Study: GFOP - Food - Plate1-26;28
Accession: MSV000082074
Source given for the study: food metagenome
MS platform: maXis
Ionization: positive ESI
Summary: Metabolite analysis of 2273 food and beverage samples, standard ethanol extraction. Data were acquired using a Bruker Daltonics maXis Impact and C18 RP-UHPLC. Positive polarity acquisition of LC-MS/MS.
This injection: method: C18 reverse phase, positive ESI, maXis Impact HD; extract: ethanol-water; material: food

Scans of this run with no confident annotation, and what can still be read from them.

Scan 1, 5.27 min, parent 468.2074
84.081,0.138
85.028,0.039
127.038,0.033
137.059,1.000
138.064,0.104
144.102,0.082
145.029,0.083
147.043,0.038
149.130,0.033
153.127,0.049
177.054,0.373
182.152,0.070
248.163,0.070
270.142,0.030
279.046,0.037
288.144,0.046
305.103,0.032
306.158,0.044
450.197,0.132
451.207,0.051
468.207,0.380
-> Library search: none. Formula: undetermined. Precursor loses H2O to 450.197. Low-mass fragments fit 84.081 C5H10N+.

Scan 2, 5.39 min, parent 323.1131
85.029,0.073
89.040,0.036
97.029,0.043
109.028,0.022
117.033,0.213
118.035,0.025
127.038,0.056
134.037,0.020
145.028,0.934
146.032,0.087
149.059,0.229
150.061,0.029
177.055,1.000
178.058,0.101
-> [M+H-H2O]+ of C16H20O8; a weak lead is COc1cc(C=CC(=O)OC2C(C)OC(O)C(O)C2O)ccc1O or something close to it. Class: Cinnamic acids and derivatives.
Assigned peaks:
85.029 C4H5O2+
97.029 C5H5O2+
117.033 C8H5O+
127.038 C6H7O3+
145.028 C9H5O2+
149.059 C9H9O2+
177.055 C10H9O3+
Chance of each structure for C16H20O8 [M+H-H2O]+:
COc1cc(C=CC(=O)OC2C(C)OC(O)C(O)C2O)ccc1O, p=0.23
COc1cc(C=CC(=O)OC2C(O)C(C)OC(O)C2O)ccc1O, p=0.06
COc1cc(C=CC(=O)OC2C(O)OC(C)C(O)C2O)ccc1O, p=0.06
not listed, p=0.65

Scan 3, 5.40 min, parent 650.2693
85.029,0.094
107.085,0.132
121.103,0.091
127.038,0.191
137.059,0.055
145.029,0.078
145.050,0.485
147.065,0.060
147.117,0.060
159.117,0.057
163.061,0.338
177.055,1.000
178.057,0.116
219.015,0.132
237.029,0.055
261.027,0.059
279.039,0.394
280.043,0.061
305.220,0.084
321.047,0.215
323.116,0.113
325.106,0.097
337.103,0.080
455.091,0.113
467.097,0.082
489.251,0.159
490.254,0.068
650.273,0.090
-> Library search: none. Formula: undetermined. Low-mass fragments fit 159.117 C12H15+, 147.117 C11H15+, 145.050 C6H9O4+, 85.029 C4H5O2+.

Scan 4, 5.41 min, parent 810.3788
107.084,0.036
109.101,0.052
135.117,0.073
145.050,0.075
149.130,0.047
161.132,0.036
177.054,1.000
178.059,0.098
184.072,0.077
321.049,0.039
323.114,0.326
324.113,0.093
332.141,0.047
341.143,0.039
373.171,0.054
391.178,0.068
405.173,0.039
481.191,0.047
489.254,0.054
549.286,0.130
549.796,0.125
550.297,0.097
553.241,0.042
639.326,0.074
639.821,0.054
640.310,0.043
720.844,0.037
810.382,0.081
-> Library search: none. Formula: undetermined. Low-mass fragments fit 135.117 C10H15+, 109.101 C8H13+.

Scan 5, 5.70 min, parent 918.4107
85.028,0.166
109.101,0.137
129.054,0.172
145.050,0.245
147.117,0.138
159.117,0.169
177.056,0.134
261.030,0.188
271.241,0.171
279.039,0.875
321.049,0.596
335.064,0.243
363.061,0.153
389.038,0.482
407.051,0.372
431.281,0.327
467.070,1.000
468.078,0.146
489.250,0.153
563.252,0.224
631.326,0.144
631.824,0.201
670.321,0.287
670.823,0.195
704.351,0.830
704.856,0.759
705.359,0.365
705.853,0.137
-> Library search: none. Formula: undetermined. Low-mass fragments fit 159.117 C12H15+, 147.117 C11H15+, 145.050 C6H9O4+, 109.101 C8H13+, 85.028 C4H5O2+.

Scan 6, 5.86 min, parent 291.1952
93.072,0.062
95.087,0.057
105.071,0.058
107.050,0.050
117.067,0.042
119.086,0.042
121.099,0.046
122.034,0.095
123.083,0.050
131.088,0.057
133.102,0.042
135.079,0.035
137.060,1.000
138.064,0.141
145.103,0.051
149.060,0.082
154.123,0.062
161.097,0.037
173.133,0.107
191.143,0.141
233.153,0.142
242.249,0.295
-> Likely formula C18H26O3 ([M+H]+, ion C18H27O3+). Class: Phenols.
Assigned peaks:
105.071 C8H9+
119.086 C9H11+
133.102 C10H13+
137.060 C8H9O2+
149.060 C9H9O2+
173.133 C13H17+
191.143 C13H19O+
233.153 C15H21O2+ loss of C3H6O
Chance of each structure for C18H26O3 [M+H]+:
1-(4-hydroxy-3-methoxyphenyl)undec-4-en-3-one, CCCCCCC=CC(=O)CCc1ccc(O)c(OC)c1, p=0.28
1-(4-hydroxy-3-methoxyphenyl)-9-methyldec-7-en-3-one, COc1cc(CCC(=O)CCCC=CC(C)C)ccc1O, p=0.04
not listed, p=0.68

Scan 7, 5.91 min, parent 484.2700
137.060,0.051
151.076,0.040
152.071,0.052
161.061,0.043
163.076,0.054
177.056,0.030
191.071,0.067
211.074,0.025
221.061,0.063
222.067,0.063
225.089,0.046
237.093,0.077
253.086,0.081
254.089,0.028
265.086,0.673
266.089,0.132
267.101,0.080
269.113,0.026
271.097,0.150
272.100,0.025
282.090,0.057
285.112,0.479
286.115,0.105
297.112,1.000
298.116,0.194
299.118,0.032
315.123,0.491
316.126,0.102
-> Ion formula probably C28H38NO6+.
Assigned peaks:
137.060 C8H9O2+
151.076 C9H11O2+
152.071 C8H10NO2+
161.061 C10H9O2+
163.076 C10H11O2+
191.071 C11H11O3+
221.061 C15H9O2+
253.086 C16H13O3+
265.086 C17H13O3+
267.101 C17H15O3+
271.097 C16H15O4+
285.112 C17H17O4+
297.112 C18H17O4+
315.123 C18H19O5+

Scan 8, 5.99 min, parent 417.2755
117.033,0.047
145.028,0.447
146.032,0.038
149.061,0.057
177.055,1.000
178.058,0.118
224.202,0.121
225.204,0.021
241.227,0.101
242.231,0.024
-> Likely formula C24H36N2O4 ([M+H]+, ion C24H37N2O4+).
Assigned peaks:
117.033 C8H5O+
145.028 C9H5O2+
149.061 C9H9O2+
177.055 C10H9O3+
224.202 C14H26NO+
241.227 C14H29N2O+
Chance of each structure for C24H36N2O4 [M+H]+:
C=CCCCCCCCC(=O)NCCCCNC(=O)C=Cc1ccc(O)c(OC)c1 (in silico), p=0.20
not listed, p=0.80

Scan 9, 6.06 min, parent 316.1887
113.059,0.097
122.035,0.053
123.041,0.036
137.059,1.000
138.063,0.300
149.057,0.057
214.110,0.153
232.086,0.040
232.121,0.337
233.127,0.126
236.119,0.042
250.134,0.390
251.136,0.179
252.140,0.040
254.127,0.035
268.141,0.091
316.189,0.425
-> Ion formula C17H27NNaO3+; adduct and structure open. Another ion of the same compound would help confirm this.

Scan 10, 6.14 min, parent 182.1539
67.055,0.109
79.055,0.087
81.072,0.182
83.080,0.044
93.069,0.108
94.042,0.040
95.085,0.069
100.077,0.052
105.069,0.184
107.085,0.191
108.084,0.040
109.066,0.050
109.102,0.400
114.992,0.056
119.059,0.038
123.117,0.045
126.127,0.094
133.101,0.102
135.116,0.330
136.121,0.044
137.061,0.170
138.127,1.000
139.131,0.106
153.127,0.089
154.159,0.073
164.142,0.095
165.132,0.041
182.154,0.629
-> Ion formula probably C11H20NO+. This spectrum alone may not be enough to confirm it.
Assigned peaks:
67.055 C5H7+
79.055 C6H7+
95.085 C7H11+ loss of C4H9NO
105.069 C8H9+ loss of C3H11NO
107.085 C8H11+ loss of C3H9NO
109.102 C8H13+ loss of C3H7NO
123.117 C9H15+ loss of C2H5NO
126.127 C8H16N+ loss of C3H4O
133.101 C10H13+ loss of CH7NO
138.127 C9H16N+ loss of C2H4O
153.127 C10H17O+ loss of CH3N
154.159 C10H20N+ loss of CO
182.154 C11H20NO+ (precursor)

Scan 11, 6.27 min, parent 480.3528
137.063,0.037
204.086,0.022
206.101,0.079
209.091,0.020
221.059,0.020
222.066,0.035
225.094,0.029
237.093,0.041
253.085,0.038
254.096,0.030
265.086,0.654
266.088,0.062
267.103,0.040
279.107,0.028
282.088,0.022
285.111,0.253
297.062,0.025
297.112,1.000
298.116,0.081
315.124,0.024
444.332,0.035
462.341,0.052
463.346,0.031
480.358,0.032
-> Ion formula C24H50NO8+; adduct and structure open. This scan alone may not settle the call. Some main peaks are unassigned, so the spectrum may be mixed.

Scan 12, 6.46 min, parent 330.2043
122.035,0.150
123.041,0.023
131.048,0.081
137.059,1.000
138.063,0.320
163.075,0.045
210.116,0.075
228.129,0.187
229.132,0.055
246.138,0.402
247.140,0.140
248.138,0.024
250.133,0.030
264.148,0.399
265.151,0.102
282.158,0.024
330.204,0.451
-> Tentatively Dihydrocapsaicin, COc1cc(CNC(=O)CCCCCCC(C)C)ccc1O (C18H29NO3, [M+Na]+).
Assigned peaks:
131.048 C9H7O+
137.059 C8H9O2+
163.075 C10H11O2+
330.204 C18H29NNaO3+ (precursor)
Chance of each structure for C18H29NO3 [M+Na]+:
Dihydrocapsaicin, COc1cc(CNC(=O)CCCCCCC(C)C)ccc1O, p=0.59
n-vanillyldecanamide, CCCCCCCCCC(=O)NCc1ccc(O)c(OC)c1, p=0.13
N-[(4-hydroxy-3-methoxyphenyl)methyl]-7-methylnonanamide, CCC(C)CCCCCC(=O)NCc1ccc(O)c(OC)c1, p=0.04
not listed, p=0.24

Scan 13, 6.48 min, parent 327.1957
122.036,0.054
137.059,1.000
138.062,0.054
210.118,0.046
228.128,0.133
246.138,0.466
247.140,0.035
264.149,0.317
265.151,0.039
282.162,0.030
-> Likely formula C21H26O3 ([M+H]+, ion C21H27O3+).
Assigned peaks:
137.059 C8H9O2+
Chance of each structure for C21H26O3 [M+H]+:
COc1cc(CCC(=O)CCCCCc2ccccc2)ccc1O (in silico), p=0.18
not listed, p=0.82

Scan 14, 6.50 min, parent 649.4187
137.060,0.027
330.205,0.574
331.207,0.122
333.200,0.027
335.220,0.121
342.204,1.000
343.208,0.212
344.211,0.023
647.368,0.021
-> Likely formula C37H58N2O6 ([M+Na]+, ion C37H58N2NaO6+). Another ion of the same compound would help confirm this.
Assigned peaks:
330.205 C18H29NNaO3+
335.220 C18H32NaO4+
342.204 C19H29NNaO3+

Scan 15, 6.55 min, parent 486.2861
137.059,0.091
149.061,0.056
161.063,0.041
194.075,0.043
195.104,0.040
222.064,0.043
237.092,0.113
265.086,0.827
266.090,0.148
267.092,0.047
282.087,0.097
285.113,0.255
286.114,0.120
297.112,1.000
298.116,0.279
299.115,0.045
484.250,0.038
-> Ion formula probably C28H40NO6+.
Assigned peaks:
137.059 C8H9O2+
237.092 C16H13O2+
265.086 C17H13O3+
285.113 C17H17O4+
297.112 C18H17O4+

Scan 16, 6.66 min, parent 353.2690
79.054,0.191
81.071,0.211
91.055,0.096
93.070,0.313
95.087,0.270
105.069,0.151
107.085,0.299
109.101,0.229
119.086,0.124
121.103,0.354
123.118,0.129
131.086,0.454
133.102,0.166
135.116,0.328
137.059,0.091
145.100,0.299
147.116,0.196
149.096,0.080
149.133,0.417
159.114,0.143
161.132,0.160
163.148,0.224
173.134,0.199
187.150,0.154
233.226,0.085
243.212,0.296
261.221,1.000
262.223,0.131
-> Probably MG 18:3, C21H36O4, as [M+H]+.
Assigned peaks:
79.054 C6H7+
81.071 C6H9+
91.055 C7H7+
93.070 C7H9+
105.069 C8H9+
109.101 C8H13+
119.086 C9H11+
131.086 C10H11+
133.102 C10H13+
135.116 C10H15+
137.059 C8H9O2+
145.100 C11H13+
147.116 C11H15+
149.096 C10H13O+
149.133 C11H17+
163.148 C12H19+
233.226 C17H29+
243.212 C18H27+
261.221 C18H29O+ loss of C3H8O3

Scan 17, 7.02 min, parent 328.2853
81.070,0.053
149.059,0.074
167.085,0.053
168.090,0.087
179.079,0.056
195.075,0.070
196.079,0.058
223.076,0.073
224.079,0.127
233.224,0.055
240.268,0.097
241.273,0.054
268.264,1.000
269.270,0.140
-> Likely formula C19H37NO3 ([M+H]+, ion C19H38NO3+). This scan alone may not settle the call.
Assigned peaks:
81.070 C6H9+
240.268 C16H34N+ loss of C3H4O3
268.264 C17H34NO+ loss of C2H4O2

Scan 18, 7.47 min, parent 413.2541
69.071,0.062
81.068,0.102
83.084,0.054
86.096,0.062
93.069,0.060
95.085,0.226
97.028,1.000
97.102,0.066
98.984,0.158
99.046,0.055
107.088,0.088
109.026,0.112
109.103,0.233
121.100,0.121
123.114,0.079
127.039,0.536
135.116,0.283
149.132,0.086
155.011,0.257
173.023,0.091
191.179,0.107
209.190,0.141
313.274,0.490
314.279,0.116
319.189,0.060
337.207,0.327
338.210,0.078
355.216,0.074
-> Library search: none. Tentative formulas, best first: C22H37O7+ 0.37. Low-mass fragments fit 149.132 C11H17+, 97.102 C7H13+, 97.028 C5H5O2+, 95.085 C7H11+, 86.096 C5H12N+.

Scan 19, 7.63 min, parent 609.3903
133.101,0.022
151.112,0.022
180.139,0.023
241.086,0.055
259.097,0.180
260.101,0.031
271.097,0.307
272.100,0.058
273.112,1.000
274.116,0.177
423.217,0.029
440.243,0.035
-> Tentatively COc1cc(CNC(=O)CCCCC=CC(C)C)cc(-c2cc(CNC(=O)CCCCC=CC(C)C)cc(OC)c2O)c1O (C36H52N2O6, [M+H]+).
Assigned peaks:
241.086 C15H13O3+
259.097 C15H15O4+
271.097 C16H15O4+
273.112 C16H17O4+
Chance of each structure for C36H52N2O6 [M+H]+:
COc1cc(CNC(=O)CCCCC=CC(C)C)cc(-c2cc(CNC(=O)CCCCC=CC(C)C)cc(OC)c2O)c1O, p=0.54
COc1c(O)ccc(CNC(=O)CCCCC=CC(C)C)c1-c1c(CNC(=O)CCCCC=CC(C)C)ccc(O)c1OC, p=0.06
COc1cc(CNC(=O)CCCCC=CC(C)C)cc(-c2c(CNC(=O)CCCCC=CC(C)C)ccc(O)c2OC)c1O, p=0.06
COc1cc(CNC(=O)CCCCC=CC(C)C)ccc1Oc1cc(CNC(=O)CCCCC=CC(C)C)cc(OC)c1O, p=0.05
not listed, p=0.29
